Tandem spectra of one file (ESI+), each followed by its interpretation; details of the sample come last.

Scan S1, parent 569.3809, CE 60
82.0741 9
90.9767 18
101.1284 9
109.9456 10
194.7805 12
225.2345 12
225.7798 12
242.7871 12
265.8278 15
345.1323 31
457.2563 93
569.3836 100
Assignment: Composition C33H54NaO6+; not identified further. A better scan would help confirm this. It comes off at 747 s.

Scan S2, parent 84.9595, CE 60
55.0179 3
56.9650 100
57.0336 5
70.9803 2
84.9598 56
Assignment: Likely inorganic or metal-containing ion. Estimated probability 0.80. It comes off at 745 s.

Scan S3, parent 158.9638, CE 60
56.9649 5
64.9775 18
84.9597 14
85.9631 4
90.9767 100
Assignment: Likely inorganic or metal-containing ion. Estimated probability 0.80. It comes off at 743 s.

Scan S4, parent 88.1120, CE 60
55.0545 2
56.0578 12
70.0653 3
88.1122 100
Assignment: Ion formula probably C5H14N+. It comes off at 747 s.

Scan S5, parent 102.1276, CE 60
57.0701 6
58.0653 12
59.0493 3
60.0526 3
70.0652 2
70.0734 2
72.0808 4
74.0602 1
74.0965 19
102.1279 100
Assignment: Tentatively Triethylamine, CCN(CC)CC (C6H15N, [M+H]+). Likely class: Organonitrogen compounds. Estimated probability 0.62. It comes off at 744 s.
Peak formulas, by exact mass: 57.0701 C4H9+ loss of C2H7N; 58.0653 C3H8N+ loss of C3H8; 72.0808 C4H10N+ loss of C2H6; 74.0965 C4H12N+ loss of C2H4; 102.1279 C6H16N+ precursor
Possible structures for C6H15N [M+H]+ (probability): Triethylamine, CCN(CC)CC (0.62); something else (0.38)

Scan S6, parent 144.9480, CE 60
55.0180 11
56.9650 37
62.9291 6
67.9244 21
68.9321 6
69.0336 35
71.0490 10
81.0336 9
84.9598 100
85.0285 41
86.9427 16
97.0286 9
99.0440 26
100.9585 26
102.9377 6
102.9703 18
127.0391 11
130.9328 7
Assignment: Likely inorganic or metal-containing ion. A better scan would help confirm this. Estimated probability 0.78. The spectrum may be mixed. It comes off at 744 s.

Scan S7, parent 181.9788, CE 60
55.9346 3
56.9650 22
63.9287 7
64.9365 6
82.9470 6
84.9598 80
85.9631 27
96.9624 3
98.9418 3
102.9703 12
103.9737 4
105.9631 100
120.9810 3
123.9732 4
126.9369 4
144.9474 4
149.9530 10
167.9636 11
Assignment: Likely inorganic or metal-containing ion. Estimated probability 0.80. It comes off at 744 s.

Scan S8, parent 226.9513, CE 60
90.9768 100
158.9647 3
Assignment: Reads as salt cluster ion (C3H3O6Na4+). Estimated probability 0.97. It comes off at 746 s.

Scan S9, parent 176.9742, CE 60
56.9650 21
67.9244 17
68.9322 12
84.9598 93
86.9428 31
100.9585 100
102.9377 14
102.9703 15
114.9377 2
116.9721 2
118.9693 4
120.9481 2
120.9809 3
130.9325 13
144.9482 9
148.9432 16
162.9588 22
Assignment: Likely inorganic or metal-containing ion. Estimated probability 0.80. It comes off at 745 s.

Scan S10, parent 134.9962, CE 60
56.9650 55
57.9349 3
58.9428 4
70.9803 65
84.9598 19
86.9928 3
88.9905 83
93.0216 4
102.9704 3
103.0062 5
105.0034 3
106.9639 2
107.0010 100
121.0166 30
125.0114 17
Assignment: Reads as calcium adduct ion (CaC2H7O4+). Estimated probability 0.93. The spectrum may be mixed. It comes off at 746 s.

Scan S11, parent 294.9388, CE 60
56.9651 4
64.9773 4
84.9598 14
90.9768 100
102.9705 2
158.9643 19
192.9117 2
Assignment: Likely inorganic or metal-containing ion. Estimated probability 0.80. It comes off at 748 s.

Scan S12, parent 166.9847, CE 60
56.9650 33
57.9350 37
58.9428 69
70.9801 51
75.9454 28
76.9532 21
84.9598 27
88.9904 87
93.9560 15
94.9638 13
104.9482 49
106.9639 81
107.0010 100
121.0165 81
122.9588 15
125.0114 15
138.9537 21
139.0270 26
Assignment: Likely inorganic or metal-containing ion. Estimated probability 0.80. It comes off at 747 s.

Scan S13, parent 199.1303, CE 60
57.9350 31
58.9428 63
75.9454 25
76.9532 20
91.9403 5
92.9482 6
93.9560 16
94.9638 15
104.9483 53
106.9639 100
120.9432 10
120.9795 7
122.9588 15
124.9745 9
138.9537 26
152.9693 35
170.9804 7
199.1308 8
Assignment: Likely inorganic or metal-containing ion. Estimated probability 0.80. It comes off at 749 s.

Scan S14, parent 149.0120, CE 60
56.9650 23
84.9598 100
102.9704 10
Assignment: Reads as calcium adduct ion (CaC3H9O4+). Estimated probability 0.96. It comes off at 749 s.

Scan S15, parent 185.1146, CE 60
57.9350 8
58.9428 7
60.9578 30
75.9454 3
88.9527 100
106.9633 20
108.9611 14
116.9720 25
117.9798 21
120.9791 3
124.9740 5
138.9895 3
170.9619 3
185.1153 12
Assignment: Likely inorganic or metal-containing ion. Estimated probability 0.80. The spectrum may be mixed. It comes off at 747 s.

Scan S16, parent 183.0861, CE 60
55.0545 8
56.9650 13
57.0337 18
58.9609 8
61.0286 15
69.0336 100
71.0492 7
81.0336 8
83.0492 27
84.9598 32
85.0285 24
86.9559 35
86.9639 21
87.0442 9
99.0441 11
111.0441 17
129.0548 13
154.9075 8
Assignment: [M+H]+ of C6H14O6; probably Mannitol, OCC(O)C(O)C(O)C(O)CO or a near isomer. Estimated probability 0.77. It comes off at 743 s.
Peak formulas, by exact mass: 55.0545 C4H7+; 57.0337 C3H5O+; 61.0286 C2H5O2+; 69.0336 C4H5O+; 71.0492 C4H7O+; 81.0336 C5H5O+; 83.0492 C5H7O+; 85.0285 C4H5O2+ loss of C2H10O4; 87.0442 C4H7O2+ loss of C2H8O4; 99.0441 C5H7O2+ loss of CH8O4; 111.0441 C6H7O2+ loss of H8O4; 129.0548 C6H9O3+ loss of 3 H2O
Possible structures for C6H14O6 [M+H]+ (probability): Mannitol, OCC(O)C(O)C(O)C(O)CO (0.77); something else (0.23)

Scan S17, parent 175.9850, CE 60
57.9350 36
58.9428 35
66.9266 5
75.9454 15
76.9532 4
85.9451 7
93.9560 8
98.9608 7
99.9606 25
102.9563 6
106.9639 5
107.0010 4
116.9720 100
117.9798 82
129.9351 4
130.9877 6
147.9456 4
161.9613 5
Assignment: Likely inorganic or metal-containing ion. Estimated probability 0.80. It comes off at 747 s.

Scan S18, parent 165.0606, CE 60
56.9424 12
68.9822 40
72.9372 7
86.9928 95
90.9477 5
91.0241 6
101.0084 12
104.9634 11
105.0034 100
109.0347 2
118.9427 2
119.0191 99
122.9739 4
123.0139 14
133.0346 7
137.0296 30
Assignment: Reads as magnesium adduct ion (MgC4H13O5+). Estimated probability 0.82. It comes off at 744 s.

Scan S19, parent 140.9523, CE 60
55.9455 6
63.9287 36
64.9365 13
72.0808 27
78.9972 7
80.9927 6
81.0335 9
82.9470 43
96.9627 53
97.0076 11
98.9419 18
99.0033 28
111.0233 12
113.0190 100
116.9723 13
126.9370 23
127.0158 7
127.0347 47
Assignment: Precursor loses C2H2O to 98.9419, CO2 to 96.9627. Formula: undetermined. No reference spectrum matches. It comes off at 745 s.

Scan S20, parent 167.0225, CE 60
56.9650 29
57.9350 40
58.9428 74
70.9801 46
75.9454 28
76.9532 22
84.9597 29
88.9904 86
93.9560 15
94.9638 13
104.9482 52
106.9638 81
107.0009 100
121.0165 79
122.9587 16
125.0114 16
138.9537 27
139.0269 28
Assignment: Likely inorganic or metal-containing ion. Estimated probability 0.80. The spectrum may be mixed. It comes off at 747 s.

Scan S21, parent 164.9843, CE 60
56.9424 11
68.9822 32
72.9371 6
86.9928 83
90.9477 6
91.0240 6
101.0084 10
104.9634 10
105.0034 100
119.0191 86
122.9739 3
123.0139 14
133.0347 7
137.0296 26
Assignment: Likely inorganic or metal-containing ion. Estimated probability 0.80. The spectrum may be mixed. It comes off at 745 s.

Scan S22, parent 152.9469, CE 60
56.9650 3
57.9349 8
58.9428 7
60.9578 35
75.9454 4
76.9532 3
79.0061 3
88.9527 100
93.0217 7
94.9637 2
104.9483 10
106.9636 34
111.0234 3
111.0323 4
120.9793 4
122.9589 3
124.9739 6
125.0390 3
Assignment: Likely inorganic or metal-containing ion. Estimated probability 0.80. The spectrum may be mixed. It comes off at 744 s.

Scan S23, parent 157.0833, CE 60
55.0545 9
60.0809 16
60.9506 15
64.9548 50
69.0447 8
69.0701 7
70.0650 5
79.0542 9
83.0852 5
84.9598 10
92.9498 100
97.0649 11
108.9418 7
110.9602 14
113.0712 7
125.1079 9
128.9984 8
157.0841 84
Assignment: Low-mass fragments fit 113.0712 C5H9N2O+. Formula: undetermined. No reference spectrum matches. It comes off at 746 s.

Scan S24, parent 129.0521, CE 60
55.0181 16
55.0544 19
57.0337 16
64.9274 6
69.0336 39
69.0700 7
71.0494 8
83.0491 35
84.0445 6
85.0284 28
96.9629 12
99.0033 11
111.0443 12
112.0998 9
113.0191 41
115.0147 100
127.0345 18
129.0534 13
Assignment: Ion formula probably C4H10NaO3+. It comes off at 744 s.

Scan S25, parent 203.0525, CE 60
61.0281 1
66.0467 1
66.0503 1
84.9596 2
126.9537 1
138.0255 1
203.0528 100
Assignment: Likely inorganic or metal-containing ion. A better scan would help confirm this. Estimated probability 0.78. It comes off at 744 s.

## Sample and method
Sample origin: Cormus domestica
Acquired on: Thermo Q Exactive Orbitrap
Preparation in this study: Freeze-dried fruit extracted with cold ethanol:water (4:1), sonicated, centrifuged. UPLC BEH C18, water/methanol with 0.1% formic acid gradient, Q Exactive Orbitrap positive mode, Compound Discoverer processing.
Run details: material: fruit; time: T2 (ripening stage 2); method: positive mode, data-dependent top5 MS2; extract: ethanol:water 4:1; chromatography: Reversed phase; ACQUITY UPLC BEH C18 (100 x 2.1mm,1.7um)
Data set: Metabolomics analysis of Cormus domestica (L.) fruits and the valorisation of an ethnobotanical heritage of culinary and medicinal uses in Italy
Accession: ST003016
